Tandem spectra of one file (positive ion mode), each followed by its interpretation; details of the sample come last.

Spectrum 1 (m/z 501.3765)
57.0704:16[C4H9+] 67.0054:6 95.0856:17[C7H11+] 109.1012:10[C8H13+] 123.1168:10[C9H15+] 143.8742:6 166.0947:7 185.8992:6 218.9550:7 229.1803:28[C13H25O3+] 257.2110:31[C15H29O3+] 285.2426:24[C17H33O3+] 313.2738:22[C19H37O3+ loss of C7H17NaO4] 369.1987:7 403.9388:8 428.2191:8 467.4094:15 501.3770:100[C26H54NaO7+ precursor]
Likely formula C26H54O7 ([M+Na]+, ion C26H54NaO7+). This ion alone may not settle the call. (p = 0.85). Eluted at 6.4 min.

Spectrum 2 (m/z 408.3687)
89.0598:89 107.0703:7[C4H11O3+] 133.0860:48 151.0967:8[C6H15O4+] 177.1123:7 195.1229:100[C8H19O5+] 196.1261:9
[M+NH4]+ of C22H46O5; a weak lead is 2-[2-[2-(2-tetradecoxyethoxy)ethoxy]ethoxy]ethanol, CCCCCCCCCCCCCCOCCOCCOCCOCCO or something close to it. Class: Organooxygen compounds. (p = 0.64). Eluted at 6.4 min.
Candidates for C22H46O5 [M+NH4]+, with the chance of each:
- 2-[2-[2-(2-tetradecoxyethoxy)ethoxy]ethoxy]ethanol, CCCCCCCCCCCCCCOCCOCCOCCOCCO, p=64%
- not listed, p=36%

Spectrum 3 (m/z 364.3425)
89.0598:76 133.0860:11 151.0966:100[C6H15O4+] 152.0999:7
[M+NH4]+ of C20H42O4; a weak lead is 2-[2-(2-tetradecoxyethoxy)ethoxy]ethanol, CCCCCCCCCCCCCCOCCOCCOCCO or something close to it. Class: Organooxygen compounds. (p = 0.52). Eluted at 6.4 min.
Candidates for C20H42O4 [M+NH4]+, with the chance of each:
- 2-[2-(2-tetradecoxyethoxy)ethoxy]ethanol, CCCCCCCCCCCCCCOCCOCCOCCO, p=52%
- 2-[2-(2-tetradecan-2-yloxyethoxy)ethoxy]ethanol, CCCCCCCCCCCCC(C)OCCOCCOCCO, p=5%
- not listed, p=43%

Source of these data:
Source: Homo sapiens
Mass spectrometer: Q Exactive
Material: human milk
Tags: Human milk, Breastmilk
Repository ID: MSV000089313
